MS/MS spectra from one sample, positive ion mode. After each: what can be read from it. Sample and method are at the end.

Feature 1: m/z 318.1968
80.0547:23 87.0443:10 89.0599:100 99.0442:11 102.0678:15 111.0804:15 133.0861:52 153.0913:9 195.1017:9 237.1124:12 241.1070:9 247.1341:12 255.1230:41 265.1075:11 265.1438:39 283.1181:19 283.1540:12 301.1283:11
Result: Fragments with one fitting formula: 111.0804 C7H11O+, 99.0442 C5H7O2+, 89.0599 C4H9O2+, 87.0443 C4H7O2+. Often a marker: 89.0599 (polyethylene glycol unit); isomers are possible. RT = 4.7 min

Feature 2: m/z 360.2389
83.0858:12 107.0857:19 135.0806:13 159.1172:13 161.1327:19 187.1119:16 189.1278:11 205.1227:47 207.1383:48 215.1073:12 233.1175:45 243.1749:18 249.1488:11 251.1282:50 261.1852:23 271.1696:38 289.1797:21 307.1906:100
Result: Ion C18H34NO6+, likely [M+NH4]+ of C18H30O6; structure open. RT = 5.3 min.
Peak assignments: 307.1906: C18H27O4+; 289.1797: C18H25O3+; 271.1696: C18H23O2+; 261.1852: C17H25O2+; 249.1488: C15H21O3+; 243.1749: C17H23O+; 189.1278: C13H17O+; 187.1119: C13H15O+; 161.1327: C12H17+; 159.1172: C12H15+; 135.0806: C9H11O+; 107.0857: C8H11+; 83.0858: C6H11+

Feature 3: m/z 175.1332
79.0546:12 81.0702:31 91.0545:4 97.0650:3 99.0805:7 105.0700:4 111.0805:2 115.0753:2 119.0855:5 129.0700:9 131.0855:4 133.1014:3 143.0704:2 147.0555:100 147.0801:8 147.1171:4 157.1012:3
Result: Ion C9H19O3+, likely [M+H]+ of C9H18O3; structure open. RT = 5.0 min

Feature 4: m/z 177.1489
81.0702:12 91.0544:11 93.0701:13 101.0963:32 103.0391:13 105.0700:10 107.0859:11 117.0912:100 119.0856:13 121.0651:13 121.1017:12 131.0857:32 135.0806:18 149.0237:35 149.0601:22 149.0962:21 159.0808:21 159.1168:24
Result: Ion C9H21O3+, likely [M+H]+ of C9H20O3; structure open. RT = 5.4 min

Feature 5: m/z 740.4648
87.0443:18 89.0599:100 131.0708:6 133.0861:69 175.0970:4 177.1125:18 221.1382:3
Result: [M+NH4]+ of C32H66O17, probably HO-PEG16-OH, OCCOCCOCCOCCOCCOCCOCCOCCOCCOCCOCCOCCOCCOCCOCCOCCO. RT = 5.0 min.
Peak assignments: 177.1125: C8H17O4+ (piece *CCOCCOCCOCCO); 133.0861: C6H13O3+ (piece *CCOCCOCCO); 131.0708: C6H11O3+; 89.0599: C4H9O2+ (piece *CCOCCO); 87.0443: C4H7O2+
Chance of each structure for C32H66O17 [M+NH4]+: HO-PEG16-OH, OCCOCCOCCOCCOCCOCCOCCOCCOCCOCCOCCOCCOCCOCCOCCOCCO (84%); something else (16%)

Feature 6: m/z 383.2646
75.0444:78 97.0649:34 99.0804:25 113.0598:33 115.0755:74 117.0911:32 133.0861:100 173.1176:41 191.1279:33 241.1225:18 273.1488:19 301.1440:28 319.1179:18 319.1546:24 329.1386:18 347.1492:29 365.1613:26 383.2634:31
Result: Ion C18H39O8+, likely [M+H]+ of C18H38O8; structure open. RT = 5.1 min.
Peak assignments: 383.2634: C18H39O8+ precursor; 191.1279: C9H19O4+; 173.1176: C9H17O3+; 133.0861: C6H13O3+; 117.0911: C6H13O2+; 115.0755: C6H11O2+; 113.0598: C6H9O2+; 99.0804: C6H11O+; 97.0649: C6H9O+; 75.0444: C3H7O2+

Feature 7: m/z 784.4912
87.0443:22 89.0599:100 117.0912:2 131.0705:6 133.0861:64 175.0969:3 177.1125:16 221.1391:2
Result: [M+NH4]+ of C34H70O18, probably HO-PEG17-OH, OCCOCCOCCOCCOCCOCCOCCOCCOCCOCCOCCOCCOCCOCCOCCOCCOCCO. RT = 5.1 min.
Peak assignments: 177.1125: C8H17O4+ (piece *CCOCCOCCOCCO); 133.0861: C6H13O3+ (piece *CCOCCOCCO); 131.0705: C6H11O3+; 89.0599: C4H9O2+ (piece *CCOCCO); 87.0443: C4H7O2+
Chance of each structure for C34H70O18 [M+NH4]+: HO-PEG17-OH, OCCOCCOCCOCCOCCOCCOCCOCCOCCOCCOCCOCCOCCOCCOCCOCCOCCO (87%); something else (13%)

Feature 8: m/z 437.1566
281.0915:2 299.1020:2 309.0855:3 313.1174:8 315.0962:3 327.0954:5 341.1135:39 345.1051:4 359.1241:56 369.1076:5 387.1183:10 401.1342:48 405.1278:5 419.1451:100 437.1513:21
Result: Losses from the precursor: H2O to 419.1451, 2 H2O to 401.1342. Tentative formulas, best first: C20H25N2O9+ 0.86. If right, neutral C20H24N2O9, [M+H]+. If C20H25N2O9+: peaks explained: 419.1451 C20H23N2O8+, 401.1342 C20H21N2O7+, 387.1183 C19H19N2O7+, 369.1076 C19H17N2O6+, 359.1241 C18H19N2O6+, 341.1135 C18H17N2O5+. RT = 5.0 min

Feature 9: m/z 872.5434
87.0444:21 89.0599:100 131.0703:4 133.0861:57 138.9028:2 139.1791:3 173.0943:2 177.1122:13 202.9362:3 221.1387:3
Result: [M+NH4]+ of C38H78O20, probably OCCOCCOCCOCCOCCOCCOCCOCCOCCOCCOCCOCCOCCOCCOCCOCCOCCOCCOCCO. RT = 5.3 min.
Peak assignments: 177.1122: C8H17O4+ (piece *CCOCCOCCOCCO); 133.0861: C6H13O3+ (piece *CCOCCOCCO); 131.0703: C6H11O3+; 89.0599: C4H9O2+ (piece *CCOCCO); 87.0444: C4H7O2+
Chance of each structure for C38H78O20 [M+NH4]+: OCCOCCOCCOCCOCCOCCOCCOCCOCCOCCOCCOCCOCCOCCOCCOCCOCCOCCOCCO (73%); something else (27%)

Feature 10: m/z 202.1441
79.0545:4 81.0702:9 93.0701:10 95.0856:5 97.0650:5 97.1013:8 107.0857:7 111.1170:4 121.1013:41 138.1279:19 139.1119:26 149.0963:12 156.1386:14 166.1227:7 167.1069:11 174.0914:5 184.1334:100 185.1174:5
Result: [M+H]+ of C10H19NO3; best candidate, uncertain: 10-amino-10-oxodecanoic acid, NC(=O)CCCCCCCCC(=O)O. RT = 5.0 min.
Peak assignments: 185.1174: C10H17O3+; 184.1334: C10H18NO2+; 167.1069: C10H15O2+; 166.1227: C10H16NO+; 156.1386: C9H18NO+; 149.0963: C10H13O+; 139.1119: C9H15O+; 138.1279: C9H16N+; 121.1013: C9H13+; 107.0857: C8H11+; 97.1013: C7H13+; 97.0650: C6H9O+; 95.0856: C7H11+; 93.0701: C7H9+; 81.0702: C6H9+
Chance of each structure for C10H19NO3 [M+H]+: 10-amino-10-oxodecanoic acid, NC(=O)CCCCCCCCC(=O)O (62%); 8-amino-3,6-dimethyl-8-oxooctanoic acid, CC(CCC(C)CC(=O)O)CC(N)=O (8%); something else (30%)

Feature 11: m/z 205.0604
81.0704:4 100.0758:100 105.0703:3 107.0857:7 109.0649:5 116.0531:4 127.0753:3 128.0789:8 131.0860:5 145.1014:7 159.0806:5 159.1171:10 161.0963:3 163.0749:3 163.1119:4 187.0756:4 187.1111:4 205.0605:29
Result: Ion formula C6H15NaO4P+; adduct and structure open. Another ion of the same compound would help confirm this. Much of the strong signal is not assigned to this ion. RT = 5.4 min

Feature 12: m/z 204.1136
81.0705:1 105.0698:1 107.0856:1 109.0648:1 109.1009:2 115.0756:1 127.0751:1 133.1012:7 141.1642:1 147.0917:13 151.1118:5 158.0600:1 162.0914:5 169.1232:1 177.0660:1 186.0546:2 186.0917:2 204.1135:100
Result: Ion formula probably C11H14N3O+. RT = 5.3 min.
Peak assignments: 204.1135: C11H14N3O+ precursor; 162.0914: C10H12NO+; 158.0600: C10H8NO+; 147.0917: C9H11N2+; 133.1012: C10H13+; 109.1009: C8H13+; 109.0648: C7H9O+; 107.0856: C8H11+; 105.0698: C8H9+; 81.0705: C6H9+

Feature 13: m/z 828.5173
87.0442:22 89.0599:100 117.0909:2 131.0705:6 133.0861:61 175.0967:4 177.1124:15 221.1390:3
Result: [M+NH4]+ of C36H74O19, probably OCCOCCOCCOCCOCCOCCOCCOCCOCCOCCOCCOCCOCCOCCOCCOCCOCCOCCO. RT = 5.2 min.
Peak assignments: 177.1124: C8H17O4+ (piece *CCOCCOCCOCCO); 133.0861: C6H13O3+ (piece *CCOCCOCCO); 131.0705: C6H11O3+; 89.0599: C4H9O2+ (piece *CCOCCO); 87.0442: C4H7O2+
Chance of each structure for C36H74O19 [M+NH4]+: OCCOCCOCCOCCOCCOCCOCCOCCOCCOCCOCCOCCOCCOCCOCCOCCOCCOCCO (70%); something else (30%)

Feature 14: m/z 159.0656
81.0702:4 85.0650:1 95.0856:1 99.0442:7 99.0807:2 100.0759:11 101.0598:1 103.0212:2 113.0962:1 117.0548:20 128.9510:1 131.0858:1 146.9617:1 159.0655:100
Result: Ion C7H11O4+, likely [M+H]+ of C7H10O4; structure open. RT = 5.0 min.
Peak assignments: 159.0655: C7H11O4+ precursor; 117.0548: C5H9O3+; 99.0442: C5H7O2+; 81.0702: C6H9+

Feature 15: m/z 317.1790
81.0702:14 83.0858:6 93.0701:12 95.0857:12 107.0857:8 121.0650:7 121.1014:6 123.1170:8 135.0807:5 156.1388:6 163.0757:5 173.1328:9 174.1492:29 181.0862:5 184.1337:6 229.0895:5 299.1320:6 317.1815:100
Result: Fragments with one fitting formula: 173.1328 C13H17+, 123.1170 C9H15+, 121.1014 C9H13+, 107.0857 C8H11+, 95.0857 C7H11+, 93.0701 C7H9+, 83.0858 C6H11+, 81.0702 C6H9+. RT = 5.0 min

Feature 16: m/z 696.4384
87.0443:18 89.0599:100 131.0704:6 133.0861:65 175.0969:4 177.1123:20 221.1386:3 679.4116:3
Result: [M+NH4]+ of C30H62O16, probably HO-PEG15-OH, OCCOCCOCCOCCOCCOCCOCCOCCOCCOCCOCCOCCOCCOCCOCCO. RT = 4.9 min.
Peak assignments: 177.1123: C8H17O4+ (piece *CCOCCOCCOCCO); 175.0969: C8H15O4+; 133.0861: C6H13O3+ (piece *CCOCCOCCO); 131.0704: C6H11O3+; 89.0599: C4H9O2+ (piece *CCOCCO); 87.0443: C4H7O2+
Chance of each structure for C30H62O16 [M+NH4]+: HO-PEG15-OH, OCCOCCOCCOCCOCCOCCOCCOCCOCCOCCOCCOCCOCCOCCOCCO (89%); something else (11%)

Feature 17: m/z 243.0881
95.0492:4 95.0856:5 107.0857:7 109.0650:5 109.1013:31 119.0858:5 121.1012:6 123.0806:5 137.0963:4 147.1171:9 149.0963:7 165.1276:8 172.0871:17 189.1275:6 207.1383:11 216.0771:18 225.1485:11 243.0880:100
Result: Ion formula C12H11N4O2+; adduct and structure open. RT = 5.3 min

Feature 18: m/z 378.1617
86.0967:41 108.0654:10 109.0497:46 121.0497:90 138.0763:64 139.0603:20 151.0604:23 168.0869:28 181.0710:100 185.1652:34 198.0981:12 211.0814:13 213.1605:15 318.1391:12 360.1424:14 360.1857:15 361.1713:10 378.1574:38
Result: Losses from the precursor: C2H4O2 to 318.1391, C6H12O6 to 198.0981. Fragments with one fitting formula: 151.0604 C5H11O5+, 121.0497 C4H9O4+, 109.0497 C3H9O4+, 108.0654 C3H10NO3+, 86.0967 C5H12N+. Often a marker: 86.0967 (leucine or isoleucine immonium); isomers are possible. RT = 5.0 min

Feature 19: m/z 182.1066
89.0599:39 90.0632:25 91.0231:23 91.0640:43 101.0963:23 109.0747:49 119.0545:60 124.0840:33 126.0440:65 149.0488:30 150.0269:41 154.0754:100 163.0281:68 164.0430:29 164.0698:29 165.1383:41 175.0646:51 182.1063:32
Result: Losses from the precursor: C2H4 to 154.0754, C4H8 to 126.0440. Fragments with one fitting formula: 101.0963 C6H13O+. RT = 4.9 min

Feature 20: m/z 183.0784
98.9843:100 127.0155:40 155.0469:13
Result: [M+H]+ of C6H15O4P; probably Triethyl phosphate, CCOP(=O)(OCC)OCC or a near isomer. Likely class: Organic phosphoric acids and derivatives. RT = 5.4 min.
Peak assignments: 155.0469: C4H12O4P+; 127.0155: C2H8O4P+; 98.9843: H4O4P+
Chance of each structure for C6H15O4P [M+H]+: Triethyl phosphate, CCOP(=O)(OCC)OCC (49%); something else (51%)

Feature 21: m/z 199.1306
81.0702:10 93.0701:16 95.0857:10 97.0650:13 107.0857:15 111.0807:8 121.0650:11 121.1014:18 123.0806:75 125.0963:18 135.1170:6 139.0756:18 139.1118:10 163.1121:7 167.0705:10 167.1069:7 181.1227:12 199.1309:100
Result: Ion formula probably C9H20NaO3+. Another ion of the same compound would help confirm this. RT = 5.4 min

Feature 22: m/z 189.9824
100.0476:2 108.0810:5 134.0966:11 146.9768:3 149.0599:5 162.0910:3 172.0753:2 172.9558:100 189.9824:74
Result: Ion formula C7H6Cl2NO+; adduct and structure open. Likely class: Benzene and substituted derivatives. A better scan would help confirm this. RT = 5.4 min.
Peak assignments: 189.9824: C7H6Cl2NO+ precursor; 172.9558: C7H3Cl2O+

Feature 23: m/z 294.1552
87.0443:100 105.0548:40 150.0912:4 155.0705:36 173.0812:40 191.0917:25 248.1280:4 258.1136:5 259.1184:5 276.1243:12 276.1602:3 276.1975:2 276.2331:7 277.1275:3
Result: [M+NH4]+ of C12H20O7; best candidate, uncertain: 3R-[3R-(3R-Hydroxybutyryloxy)-butyryloxy)buteric acid, CC(O)CC(=O)OC(C)CC(=O)OC(C)CC(=O)O. Likely class: Carboxylic acids and derivatives. RT = 5.0 min.
Peak assignments: 259.1184: C12H19O6+; 191.0917: C8H15O5+; 173.0812: C8H13O4+; 155.0705: C8H11O3+; 105.0548: C4H9O3+; 87.0443: C4H7O2+
Chance of each structure for C12H20O7 [M+NH4]+: 3R-[3R-(3R-Hydroxybutyryloxy)-butyryloxy)buteric acid, CC(O)CC(=O)OC(C)CC(=O)OC(C)CC(=O)O (69%); something else (31%)

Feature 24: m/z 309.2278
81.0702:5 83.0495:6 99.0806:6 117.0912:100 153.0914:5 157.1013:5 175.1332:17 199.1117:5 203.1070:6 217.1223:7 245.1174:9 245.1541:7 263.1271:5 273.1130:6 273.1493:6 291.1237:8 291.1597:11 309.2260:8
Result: Ion C15H33O6+, likely [M+H]+ of C15H32O6; structure open. A better scan would help confirm this. RT = 5.4 min.
Peak assignments: 309.2260: C15H33O6+ precursor; 175.1332: C9H19O3+; 157.1013: C12H13+; 153.0914: C9H13O2+; 117.0912: C6H13O2+; 99.0806: C6H11O+; 83.0495: C5H7O+; 81.0702: C6H9+
Chance of each structure for C15H32O6 [M+H]+: PPG (5), CC(O)COC(C)COC(C)COC(C)COC(C)CO (22%); CC(O)COC(C)COCC(C)OCC(C)OCC(C)O (6%); CC(O)COCC(C)OC(C)COCC(C)OC(C)CO (5%); something else (67%)

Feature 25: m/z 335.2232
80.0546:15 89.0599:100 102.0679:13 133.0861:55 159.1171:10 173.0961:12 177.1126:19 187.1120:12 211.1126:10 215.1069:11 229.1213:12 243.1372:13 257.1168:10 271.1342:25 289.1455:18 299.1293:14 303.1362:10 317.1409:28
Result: Ion C20H31O4+, likely [M+H]+ of C20H30O4; structure open. RT = 4.8 min.
Peak assignments: 187.1120: C13H15O+; 173.0961: C12H13O+; 159.1171: C12H15+

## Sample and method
Source given for the study: environmental samples
Mass spectrometer: Q Exactive
Preparation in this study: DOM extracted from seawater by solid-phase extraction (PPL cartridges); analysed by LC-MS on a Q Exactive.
Run details: setting: coral reef; extract: solid-phase extraction (PPL); method: Q Exactive LC-MS; material: coral reef seawater dissolved organic matter
Study: DOM - Curacao Coral Reef
